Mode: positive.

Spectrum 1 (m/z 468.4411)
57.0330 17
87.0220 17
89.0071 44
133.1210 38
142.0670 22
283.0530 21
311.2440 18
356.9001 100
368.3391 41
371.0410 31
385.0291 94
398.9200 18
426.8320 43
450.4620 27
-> No formula scored well. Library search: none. Retention time: 50.5 min.

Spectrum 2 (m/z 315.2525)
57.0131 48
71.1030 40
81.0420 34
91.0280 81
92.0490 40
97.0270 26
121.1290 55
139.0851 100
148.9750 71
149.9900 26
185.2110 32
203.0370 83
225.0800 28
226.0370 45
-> Tentative composition C18H35O4+. A better scan would help confirm this. Some main peaks are unassigned, so the spectrum may be mixed. Retention time: 50.5 min.

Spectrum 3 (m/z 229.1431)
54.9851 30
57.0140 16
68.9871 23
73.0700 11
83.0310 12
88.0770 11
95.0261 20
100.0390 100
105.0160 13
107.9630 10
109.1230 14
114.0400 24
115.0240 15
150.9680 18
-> No formula scored well. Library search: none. Retention time: 50.5 min.

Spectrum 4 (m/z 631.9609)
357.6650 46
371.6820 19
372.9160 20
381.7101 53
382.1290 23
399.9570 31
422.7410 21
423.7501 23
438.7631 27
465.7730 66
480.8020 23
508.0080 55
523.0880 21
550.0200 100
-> Likely inorganic or metal-containing ion. Estimated probability 0.65. Retention time: 50.5 min.

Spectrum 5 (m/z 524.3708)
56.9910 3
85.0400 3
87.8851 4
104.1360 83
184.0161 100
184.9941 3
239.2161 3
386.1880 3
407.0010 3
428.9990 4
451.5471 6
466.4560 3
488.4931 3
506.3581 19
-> Tentative composition C26H55NO7P+. A better scan would help confirm this. Estimated probability 0.82. Retention time: 50.5 min.
Annotated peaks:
- 184.0161 C7H7NO3P+
- 506.3581 C26H53NO6P+ (H2O lost)

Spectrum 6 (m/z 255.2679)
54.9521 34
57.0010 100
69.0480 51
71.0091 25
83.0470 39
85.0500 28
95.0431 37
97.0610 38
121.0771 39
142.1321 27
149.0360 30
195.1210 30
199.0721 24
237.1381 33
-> No formula scored well. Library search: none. Retention time: 50.5 min.

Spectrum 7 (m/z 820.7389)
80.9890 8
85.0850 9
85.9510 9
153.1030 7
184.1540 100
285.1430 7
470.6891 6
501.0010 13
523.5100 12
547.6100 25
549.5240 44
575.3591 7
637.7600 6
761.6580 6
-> Tentative composition C51H98NO6+. Some main peaks are unassigned, so the spectrum may be mixed. Retention time: 50.5 min.

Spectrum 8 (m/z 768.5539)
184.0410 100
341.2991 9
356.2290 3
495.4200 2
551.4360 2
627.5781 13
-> Tentative composition C43H79NO8P+. Retention time: 50.6 min.

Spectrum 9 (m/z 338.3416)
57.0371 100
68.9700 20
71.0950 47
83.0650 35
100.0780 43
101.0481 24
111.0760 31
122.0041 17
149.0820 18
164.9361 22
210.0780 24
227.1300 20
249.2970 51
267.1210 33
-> No formula scored well. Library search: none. Retention time: 50.6 min.

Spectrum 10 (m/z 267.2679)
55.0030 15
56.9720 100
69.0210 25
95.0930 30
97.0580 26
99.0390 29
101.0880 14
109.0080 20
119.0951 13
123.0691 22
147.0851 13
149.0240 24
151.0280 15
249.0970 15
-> No formula scored well. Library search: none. Retention time: 50.6 min.

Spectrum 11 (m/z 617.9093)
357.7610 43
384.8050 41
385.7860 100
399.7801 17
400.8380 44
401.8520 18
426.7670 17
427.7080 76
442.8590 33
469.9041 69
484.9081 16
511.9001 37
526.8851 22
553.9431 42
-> Likely inorganic or metal-containing ion. Estimated probability 0.65. Retention time: 50.6 min.

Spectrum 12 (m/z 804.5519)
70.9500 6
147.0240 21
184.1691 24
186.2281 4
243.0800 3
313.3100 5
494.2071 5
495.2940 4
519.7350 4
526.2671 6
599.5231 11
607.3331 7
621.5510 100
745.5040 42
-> Ion C44H80NNaO8P+, likely [M+Na]+ of C44H80NO8P; structure open. Likely class: Glycerophospholipids. A better scan would help confirm this. Estimated probability 0.71. Retention time: 50.6 min.
Annotated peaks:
- 184.1691 C11H22NO+
- 313.3100 C20H41O2+
- 607.3331 C31H53NaO8P+

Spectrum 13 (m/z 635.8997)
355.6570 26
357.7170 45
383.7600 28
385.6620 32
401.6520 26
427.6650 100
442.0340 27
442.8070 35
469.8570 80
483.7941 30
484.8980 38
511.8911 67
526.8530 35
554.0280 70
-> Likely inorganic or metal-containing ion. Estimated probability 0.65. Retention time: 50.6 min.

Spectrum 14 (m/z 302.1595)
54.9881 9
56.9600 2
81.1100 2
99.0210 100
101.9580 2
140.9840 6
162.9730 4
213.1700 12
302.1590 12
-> Tentative composition C14H24NO6+. A better scan would help confirm this. Some main peaks are unassigned, so the spectrum may be mixed. Retention time: 50.6 min.

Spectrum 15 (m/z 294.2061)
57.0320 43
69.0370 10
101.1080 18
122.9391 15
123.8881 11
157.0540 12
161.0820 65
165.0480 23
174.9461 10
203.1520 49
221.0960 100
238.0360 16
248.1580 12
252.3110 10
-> Tentative composition C17H28NO3+. Some main peaks are unassigned, so the spectrum may be mixed. Retention time: 50.6 min.

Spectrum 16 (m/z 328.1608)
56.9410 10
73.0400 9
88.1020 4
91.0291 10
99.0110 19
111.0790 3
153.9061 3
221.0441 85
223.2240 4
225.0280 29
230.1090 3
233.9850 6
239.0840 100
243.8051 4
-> No formula scored well. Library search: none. Retention time: 50.6 min.

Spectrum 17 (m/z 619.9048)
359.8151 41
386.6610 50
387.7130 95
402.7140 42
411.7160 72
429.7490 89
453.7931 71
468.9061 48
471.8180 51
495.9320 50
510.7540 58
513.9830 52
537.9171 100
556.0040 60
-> Likely inorganic or metal-containing ion. Estimated probability 0.65. Retention time: 50.6 min.

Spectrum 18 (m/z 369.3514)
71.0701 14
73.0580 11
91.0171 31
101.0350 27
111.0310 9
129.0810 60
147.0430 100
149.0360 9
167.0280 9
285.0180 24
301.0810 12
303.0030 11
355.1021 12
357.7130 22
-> Tentative composition C27H45+. Possibly formed in the source. Some main peaks are unassigned, so the spectrum may be mixed. Retention time: 50.6 min.

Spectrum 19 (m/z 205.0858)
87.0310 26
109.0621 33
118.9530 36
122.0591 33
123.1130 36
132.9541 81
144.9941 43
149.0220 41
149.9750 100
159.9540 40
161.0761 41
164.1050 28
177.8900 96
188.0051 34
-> Neutral losses: C4H8 to 149.0220. No formula scored well. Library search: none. Retention time: 50.6 min.

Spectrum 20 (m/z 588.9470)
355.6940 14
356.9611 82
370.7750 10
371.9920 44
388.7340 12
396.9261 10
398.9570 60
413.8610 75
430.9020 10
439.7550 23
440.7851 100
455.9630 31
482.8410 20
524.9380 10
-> Likely inorganic or metal-containing ion. Estimated probability 0.65. Retention time: 50.6 min.

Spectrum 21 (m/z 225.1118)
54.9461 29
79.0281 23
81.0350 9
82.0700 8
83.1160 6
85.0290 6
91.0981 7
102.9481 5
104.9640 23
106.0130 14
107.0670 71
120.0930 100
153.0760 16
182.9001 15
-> The ion is C12H17O4+. A better scan would help confirm this. Some main peaks are unassigned, so the spectrum may be mixed. Retention time: 50.6 min.

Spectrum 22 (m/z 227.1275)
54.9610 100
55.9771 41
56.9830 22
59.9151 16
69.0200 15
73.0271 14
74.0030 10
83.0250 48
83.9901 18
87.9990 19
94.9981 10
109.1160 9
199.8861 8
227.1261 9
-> Tentative composition C12H19O4+. A better scan would help confirm this. Some main peaks are unassigned, so the spectrum may be mixed. Retention time: 50.6 min.

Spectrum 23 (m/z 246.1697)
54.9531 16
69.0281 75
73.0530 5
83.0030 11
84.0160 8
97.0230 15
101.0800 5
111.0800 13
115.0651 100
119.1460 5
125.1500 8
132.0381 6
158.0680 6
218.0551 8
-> Tentative composition C12H24NO4+. A better scan would help confirm this. Some main peaks are unassigned, so the spectrum may be mixed. Retention time: 50.6 min.

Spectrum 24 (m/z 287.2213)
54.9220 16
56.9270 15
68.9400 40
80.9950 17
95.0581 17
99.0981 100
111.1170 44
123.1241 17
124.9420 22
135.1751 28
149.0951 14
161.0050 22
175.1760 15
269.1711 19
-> Tentative composition C16H31O4+. A better scan would help confirm this. Some main peaks are unassigned, so the spectrum may be mixed. Retention time: 50.6 min.

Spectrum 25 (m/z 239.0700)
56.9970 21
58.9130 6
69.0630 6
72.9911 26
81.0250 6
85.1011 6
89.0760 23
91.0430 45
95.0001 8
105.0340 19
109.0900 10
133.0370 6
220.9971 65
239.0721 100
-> No formula scored well. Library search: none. Retention time: 50.6 min.

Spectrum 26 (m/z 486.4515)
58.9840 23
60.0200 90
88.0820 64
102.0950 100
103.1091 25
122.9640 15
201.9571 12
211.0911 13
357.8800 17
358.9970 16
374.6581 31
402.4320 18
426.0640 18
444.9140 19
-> Tentative composition C29H60NO4+. Some main peaks are unassigned, so the spectrum may be mixed. Retention time: 50.6 min.

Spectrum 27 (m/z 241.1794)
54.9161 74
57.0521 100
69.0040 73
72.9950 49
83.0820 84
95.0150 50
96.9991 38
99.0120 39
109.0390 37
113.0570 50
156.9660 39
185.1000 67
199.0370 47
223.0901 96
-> No formula scored well. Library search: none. Retention time: 50.6 min.

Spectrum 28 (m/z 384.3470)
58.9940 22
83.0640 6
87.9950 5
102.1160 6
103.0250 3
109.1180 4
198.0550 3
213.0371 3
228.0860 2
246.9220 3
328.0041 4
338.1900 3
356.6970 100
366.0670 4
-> Tentative composition C23H46NO3+. Some main peaks are unassigned, so the spectrum may be mixed. Retention time: 50.6 min.

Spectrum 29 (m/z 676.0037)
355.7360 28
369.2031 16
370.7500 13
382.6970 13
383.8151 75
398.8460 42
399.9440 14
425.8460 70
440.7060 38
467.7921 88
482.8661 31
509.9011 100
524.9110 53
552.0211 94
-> Likely inorganic or metal-containing ion. Estimated probability 0.65. Retention time: 50.6 min.

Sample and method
Source: Homo sapiens
Acquired on: Orbitrap Eclipse
Material: plasma (NIST SRM 1950 reference material)
Method: MS/MS in quadrupole linear ion trap
Dataset: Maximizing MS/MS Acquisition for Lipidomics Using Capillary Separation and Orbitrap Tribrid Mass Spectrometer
